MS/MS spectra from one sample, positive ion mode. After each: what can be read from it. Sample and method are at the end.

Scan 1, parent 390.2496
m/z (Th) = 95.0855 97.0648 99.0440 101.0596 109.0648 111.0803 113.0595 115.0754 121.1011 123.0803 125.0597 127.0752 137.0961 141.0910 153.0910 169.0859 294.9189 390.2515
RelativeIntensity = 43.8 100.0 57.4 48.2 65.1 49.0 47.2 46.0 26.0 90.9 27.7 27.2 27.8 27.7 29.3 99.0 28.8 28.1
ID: Likely formula C19H32O7 ([M+NH4]+, ion C19H36NO7+). Elutes at 4.0 min.
Peak formulas, by exact mass: m/z 390.2515 C19H36NO7+ precursor; m/z 169.0859 C9H13O3+; m/z 153.0910 C9H13O2+; m/z 141.0910 C8H13O2+; m/z 127.0752 C7H11O2+; m/z 125.0597 C7H9O2+; m/z 115.0754 C6H11O2+; m/z 113.0595 C6H9O2+; m/z 111.0803 C7H11O+; m/z 109.0648 C7H9O+; m/z 101.0596 C5H9O2+; m/z 99.0440 C5H7O2+; m/z 97.0648 C6H9O+; m/z 95.0855 C7H11+

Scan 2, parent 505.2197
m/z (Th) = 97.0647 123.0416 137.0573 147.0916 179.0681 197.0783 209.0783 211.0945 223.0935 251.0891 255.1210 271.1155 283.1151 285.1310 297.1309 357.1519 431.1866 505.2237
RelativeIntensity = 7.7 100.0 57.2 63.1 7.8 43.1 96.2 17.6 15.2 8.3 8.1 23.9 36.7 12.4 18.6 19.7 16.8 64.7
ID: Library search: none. No formula scored well. Small ions: 147.0916 C9H11N2+, 97.0647 C6H9O+. Elutes at 3.8 min.

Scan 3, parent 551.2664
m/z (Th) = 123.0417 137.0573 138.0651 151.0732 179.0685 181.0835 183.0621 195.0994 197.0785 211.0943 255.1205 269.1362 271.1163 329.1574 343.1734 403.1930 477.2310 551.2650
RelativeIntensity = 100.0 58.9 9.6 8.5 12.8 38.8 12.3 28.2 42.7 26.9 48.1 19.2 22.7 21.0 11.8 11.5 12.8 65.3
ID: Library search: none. No formula scored well. Elutes at 4.0 min.

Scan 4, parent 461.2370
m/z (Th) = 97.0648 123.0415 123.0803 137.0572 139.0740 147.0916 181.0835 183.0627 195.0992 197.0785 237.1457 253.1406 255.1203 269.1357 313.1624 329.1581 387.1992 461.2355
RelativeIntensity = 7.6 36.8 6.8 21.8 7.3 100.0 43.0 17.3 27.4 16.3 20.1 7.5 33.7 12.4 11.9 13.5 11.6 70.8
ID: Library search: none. Tentative formulas, best first: C21H34N4NaO6+ (score 0.09, explains 100%). Small ions: 147.0916 C9H11N2+, 97.0648 C6H9O+. Elutes at 3.8 min.

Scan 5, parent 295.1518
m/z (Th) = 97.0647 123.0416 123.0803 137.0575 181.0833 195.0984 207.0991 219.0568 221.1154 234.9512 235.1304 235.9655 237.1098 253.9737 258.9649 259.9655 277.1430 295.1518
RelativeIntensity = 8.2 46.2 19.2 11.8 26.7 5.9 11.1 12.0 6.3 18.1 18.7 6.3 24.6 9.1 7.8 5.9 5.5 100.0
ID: Tentative composition C14H24NaO5+. Elutes at 4.0 min.
Peak formulas, by exact mass: m/z 295.1518 C14H24NaO5+ precursor; m/z 237.1098 C11H18NaO4+ loss of C3H6O; m/z 235.1304 C12H20NaO3+ loss of C2H4O2; m/z 221.1154 C11H18NaO3+ loss of C3H6O2; m/z 207.0991 C10H16NaO3+ loss of C4H8O2; m/z 195.0984 C9H16NaO3+; m/z 181.0833 C8H14NaO3+; m/z 137.0575 C6H10NaO2+; m/z 97.0647 C6H9O+

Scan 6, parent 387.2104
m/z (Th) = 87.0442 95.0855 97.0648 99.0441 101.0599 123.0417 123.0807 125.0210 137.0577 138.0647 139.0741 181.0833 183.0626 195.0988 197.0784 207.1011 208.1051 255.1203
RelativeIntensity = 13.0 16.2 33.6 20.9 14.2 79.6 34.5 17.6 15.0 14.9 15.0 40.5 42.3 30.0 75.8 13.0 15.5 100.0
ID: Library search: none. No formula scored well. Small ions: 101.0599 C5H9O2+, 99.0441 C5H7O2+, 97.0648 C6H9O+, 95.0855 C7H11+, 87.0442 C4H7O2+. Elutes at 3.9 min.

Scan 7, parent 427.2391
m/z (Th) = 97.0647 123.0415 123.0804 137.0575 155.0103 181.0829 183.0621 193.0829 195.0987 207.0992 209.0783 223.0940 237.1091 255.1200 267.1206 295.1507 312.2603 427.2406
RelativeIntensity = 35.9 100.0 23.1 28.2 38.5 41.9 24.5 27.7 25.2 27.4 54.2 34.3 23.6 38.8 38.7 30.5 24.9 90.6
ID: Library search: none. No formula scored well. Small ions: 97.0647 C6H9O+. Elutes at 4.0 min.

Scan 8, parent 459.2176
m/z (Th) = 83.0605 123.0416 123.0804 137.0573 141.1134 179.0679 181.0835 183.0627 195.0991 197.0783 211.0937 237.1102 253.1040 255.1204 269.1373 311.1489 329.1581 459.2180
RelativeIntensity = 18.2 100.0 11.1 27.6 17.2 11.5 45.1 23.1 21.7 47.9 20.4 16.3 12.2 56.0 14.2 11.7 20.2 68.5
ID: Likely magnesium adduct ion: MgC16H38N3O8Cl+. Elutes at 4.0 min.

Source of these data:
MS platform: Q Exactive
Run type: pooled QC
Method: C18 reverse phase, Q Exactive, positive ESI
Project: Lab ETNP 2017 and 2018
